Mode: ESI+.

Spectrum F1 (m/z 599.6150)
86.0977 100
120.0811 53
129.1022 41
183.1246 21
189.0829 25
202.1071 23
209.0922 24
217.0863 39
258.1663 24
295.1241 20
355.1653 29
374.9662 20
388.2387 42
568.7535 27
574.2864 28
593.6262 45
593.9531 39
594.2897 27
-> No formula scored well. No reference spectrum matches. Retention time: 3.8 min.

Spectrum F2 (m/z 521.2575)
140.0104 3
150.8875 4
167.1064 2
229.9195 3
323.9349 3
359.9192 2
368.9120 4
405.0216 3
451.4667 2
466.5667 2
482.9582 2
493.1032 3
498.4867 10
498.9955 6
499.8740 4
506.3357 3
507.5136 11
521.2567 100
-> Tentative composition C22H42NaO12+. Another ion of the same compound would help confirm this. Retention time: 4.0 min.

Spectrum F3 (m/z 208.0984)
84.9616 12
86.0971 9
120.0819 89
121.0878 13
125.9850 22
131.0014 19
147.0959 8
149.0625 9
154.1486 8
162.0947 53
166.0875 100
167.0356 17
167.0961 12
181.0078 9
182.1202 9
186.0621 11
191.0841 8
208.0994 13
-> Mass differences fit C2H2O to 166.0875. No formula scored well. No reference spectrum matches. Retention time: 4.0 min.

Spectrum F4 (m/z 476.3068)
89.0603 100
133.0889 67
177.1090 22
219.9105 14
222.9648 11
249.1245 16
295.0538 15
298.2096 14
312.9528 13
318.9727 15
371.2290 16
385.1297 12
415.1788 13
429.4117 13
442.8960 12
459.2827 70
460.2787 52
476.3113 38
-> Tentative composition C20H46NO11+. Retention time: 4.0 min.

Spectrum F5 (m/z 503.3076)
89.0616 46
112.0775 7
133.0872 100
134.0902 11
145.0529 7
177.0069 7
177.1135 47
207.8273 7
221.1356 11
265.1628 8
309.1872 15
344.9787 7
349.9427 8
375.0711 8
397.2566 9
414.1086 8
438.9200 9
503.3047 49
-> Ion formula C22H47O12+; adduct and structure open. Retention time: 4.2 min.

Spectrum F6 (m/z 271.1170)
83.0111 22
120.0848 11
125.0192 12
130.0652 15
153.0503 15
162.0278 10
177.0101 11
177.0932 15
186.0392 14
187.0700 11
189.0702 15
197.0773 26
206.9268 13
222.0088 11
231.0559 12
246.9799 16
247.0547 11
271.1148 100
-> No formula scored well. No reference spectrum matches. Retention time: 4.2 min.

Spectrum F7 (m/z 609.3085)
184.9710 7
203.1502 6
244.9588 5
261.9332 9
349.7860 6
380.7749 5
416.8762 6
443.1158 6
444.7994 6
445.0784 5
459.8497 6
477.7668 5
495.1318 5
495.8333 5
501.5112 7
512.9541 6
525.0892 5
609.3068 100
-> Tentative composition C26H50NaO14+. Another ion of the same compound would help confirm this. Retention time: 4.3 min.

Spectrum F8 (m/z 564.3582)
89.0600 44 C4H9O2+ (piece *CCOCCO)
133.0856 64 C6H13O3+ (piece *CCOCCOCCO)
175.0996 7
177.1093 11
221.1385 10 C10H21O5+ (piece *CCOCCOCCOCCOCCO)
223.1477 7 C17H19+
265.0048 7 C4H9O13+
265.1687 10
283.1745 11 C12H27O7+ (piece *OCCOCCOCCOCCOCCOCCO)
310.9671 9
375.0006 9
420.1230 9
434.9237 8
527.9031 7
547.3324 100 C24H51O13+ loss of NH3
548.3352 31
549.3192 11
564.3621 96 C24H54NO13+ (precursor)
-> [M+NH4]+ of C24H50O13, probably dodecaethylene glycol, OCCOCCOCCOCCOCCOCCOCCOCCOCCOCCOCCOCCO. Retention time: 4.3 min.
Candidates for C24H50O13 [M+NH4]+, with the chance of each: dodecaethylene glycol, OCCOCCOCCOCCOCCOCCOCCOCCOCCOCCOCCOCCO, p=0.83; not listed, p=0.17

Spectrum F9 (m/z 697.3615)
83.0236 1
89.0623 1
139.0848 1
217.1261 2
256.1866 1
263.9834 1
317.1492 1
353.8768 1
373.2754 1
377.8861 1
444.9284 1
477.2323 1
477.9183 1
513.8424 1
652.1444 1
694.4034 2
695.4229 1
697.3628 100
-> Tentative composition C30H58NaO16+. Another ion of the same compound would help confirm this. Retention time: 4.4 min.

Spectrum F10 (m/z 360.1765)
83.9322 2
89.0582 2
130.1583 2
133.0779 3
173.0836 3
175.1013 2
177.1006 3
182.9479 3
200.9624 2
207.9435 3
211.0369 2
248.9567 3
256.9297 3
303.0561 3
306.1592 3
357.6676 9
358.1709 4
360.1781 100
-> No formula scored well. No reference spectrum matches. Retention time: 4.4 min.

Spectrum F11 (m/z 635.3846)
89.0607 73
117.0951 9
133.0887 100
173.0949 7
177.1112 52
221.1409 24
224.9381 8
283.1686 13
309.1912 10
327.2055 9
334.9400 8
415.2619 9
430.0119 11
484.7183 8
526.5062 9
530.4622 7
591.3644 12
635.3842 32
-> Tentative composition C28H59O15+. Retention time: 4.5 min.

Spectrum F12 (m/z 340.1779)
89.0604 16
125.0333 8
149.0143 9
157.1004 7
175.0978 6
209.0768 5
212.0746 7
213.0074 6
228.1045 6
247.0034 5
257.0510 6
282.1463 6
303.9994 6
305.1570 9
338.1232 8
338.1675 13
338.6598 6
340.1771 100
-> No formula scored well. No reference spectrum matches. Retention time: 4.5 min.

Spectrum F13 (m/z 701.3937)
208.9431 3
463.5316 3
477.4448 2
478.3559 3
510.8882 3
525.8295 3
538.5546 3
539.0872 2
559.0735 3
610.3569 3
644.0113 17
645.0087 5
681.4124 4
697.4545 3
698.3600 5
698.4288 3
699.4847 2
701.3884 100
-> Tentative composition C30H62NaO16+. Another ion of the same compound would help confirm this. Retention time: 4.6 min.

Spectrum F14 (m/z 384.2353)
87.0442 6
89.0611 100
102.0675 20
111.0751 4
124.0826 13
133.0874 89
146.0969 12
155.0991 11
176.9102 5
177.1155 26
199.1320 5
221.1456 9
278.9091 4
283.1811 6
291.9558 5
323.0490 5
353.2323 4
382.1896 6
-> No formula scored well. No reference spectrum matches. Retention time: 4.7 min.

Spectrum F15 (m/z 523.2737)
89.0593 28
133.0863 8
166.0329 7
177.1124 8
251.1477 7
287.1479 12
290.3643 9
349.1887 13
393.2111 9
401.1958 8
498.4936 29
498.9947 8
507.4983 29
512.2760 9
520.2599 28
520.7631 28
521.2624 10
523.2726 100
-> No formula scored well. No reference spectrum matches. Retention time: 4.7 min.

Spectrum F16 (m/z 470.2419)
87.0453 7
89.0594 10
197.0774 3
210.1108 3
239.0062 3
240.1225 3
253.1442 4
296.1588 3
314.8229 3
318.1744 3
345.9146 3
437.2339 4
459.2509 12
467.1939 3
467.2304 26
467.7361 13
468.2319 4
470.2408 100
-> No formula scored well. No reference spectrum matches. Retention time: 4.8 min.

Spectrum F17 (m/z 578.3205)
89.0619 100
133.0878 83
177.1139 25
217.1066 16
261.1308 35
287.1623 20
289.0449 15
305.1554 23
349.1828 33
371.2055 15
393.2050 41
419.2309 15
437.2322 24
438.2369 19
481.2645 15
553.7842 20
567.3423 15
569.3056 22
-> No formula scored well. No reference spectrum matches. Retention time: 4.9 min.

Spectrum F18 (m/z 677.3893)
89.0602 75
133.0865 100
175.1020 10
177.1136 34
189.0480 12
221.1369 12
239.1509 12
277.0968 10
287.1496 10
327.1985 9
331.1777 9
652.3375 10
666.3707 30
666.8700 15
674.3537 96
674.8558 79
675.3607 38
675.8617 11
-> No formula scored well. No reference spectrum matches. Retention time: 5.0 min.

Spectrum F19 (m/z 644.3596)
87.0407 13
89.0608 100
133.0871 54
155.0710 12 C8H11O3+
217.1108 18 C13H15NO2+•
256.9144 12
287.1422 15 C21H19O+
315.6893 11
331.1568 17
349.1792 31 C23H25O3+
393.2130 34
437.2354 44 C16H33N6O8+
481.2664 19 C23H37N4O7+ loss of C5H13N3O3
525.2925 28 C25H41N4O8+ loss of C3H9N3O2
569.3156 12 C27H45N4O9+ loss of CH5N3O
595.3317 15 C27H45N7O8+•
633.3715 11
644.3568 18 C28H50N7O10+ (precursor)
-> Tentative composition C28H50N7O10+. The call may need more than this one scan. Retention time: 5.1 min.

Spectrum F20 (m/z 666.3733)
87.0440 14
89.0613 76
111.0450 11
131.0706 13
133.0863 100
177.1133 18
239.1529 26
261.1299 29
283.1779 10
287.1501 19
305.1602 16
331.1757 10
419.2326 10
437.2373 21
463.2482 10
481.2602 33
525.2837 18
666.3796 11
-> No formula scored well. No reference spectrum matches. Retention time: 5.1 min.

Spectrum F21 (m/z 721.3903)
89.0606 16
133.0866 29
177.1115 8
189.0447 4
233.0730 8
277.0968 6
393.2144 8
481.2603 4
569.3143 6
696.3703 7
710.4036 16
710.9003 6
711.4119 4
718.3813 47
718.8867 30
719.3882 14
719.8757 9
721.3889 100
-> No formula scored well. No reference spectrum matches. Retention time: 5.1 min.

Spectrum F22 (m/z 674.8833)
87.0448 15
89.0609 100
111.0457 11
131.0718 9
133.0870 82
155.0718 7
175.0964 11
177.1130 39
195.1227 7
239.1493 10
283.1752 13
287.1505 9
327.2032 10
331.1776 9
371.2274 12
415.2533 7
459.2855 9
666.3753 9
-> No formula scored well. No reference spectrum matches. Retention time: 5.1 min.

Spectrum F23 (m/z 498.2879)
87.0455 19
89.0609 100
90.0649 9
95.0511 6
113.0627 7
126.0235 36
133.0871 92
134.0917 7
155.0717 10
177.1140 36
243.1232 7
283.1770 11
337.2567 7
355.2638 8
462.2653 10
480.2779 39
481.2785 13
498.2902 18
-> Ion formula C26H44NO6S+; adduct and structure open. This scan alone may not settle the call. Retention time: 5.3 min.

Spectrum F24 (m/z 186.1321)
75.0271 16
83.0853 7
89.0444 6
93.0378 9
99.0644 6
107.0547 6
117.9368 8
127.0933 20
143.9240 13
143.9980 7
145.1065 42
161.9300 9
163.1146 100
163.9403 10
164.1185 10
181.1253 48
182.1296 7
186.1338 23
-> No formula scored well. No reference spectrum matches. Retention time: 5.4 min.

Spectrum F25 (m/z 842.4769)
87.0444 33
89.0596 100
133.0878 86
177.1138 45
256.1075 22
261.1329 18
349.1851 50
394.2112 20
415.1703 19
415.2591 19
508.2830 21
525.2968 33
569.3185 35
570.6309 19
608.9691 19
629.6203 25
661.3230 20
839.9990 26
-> No formula scored well. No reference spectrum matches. Retention time: 5.4 min.

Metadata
Sample origin: Mus musculus
Mass spectrometer: maXis 4G
Preparation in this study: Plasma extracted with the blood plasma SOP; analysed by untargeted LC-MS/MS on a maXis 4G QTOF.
Group: germ-free mouse
Study: Nobel twin study blood plasma
MassIVE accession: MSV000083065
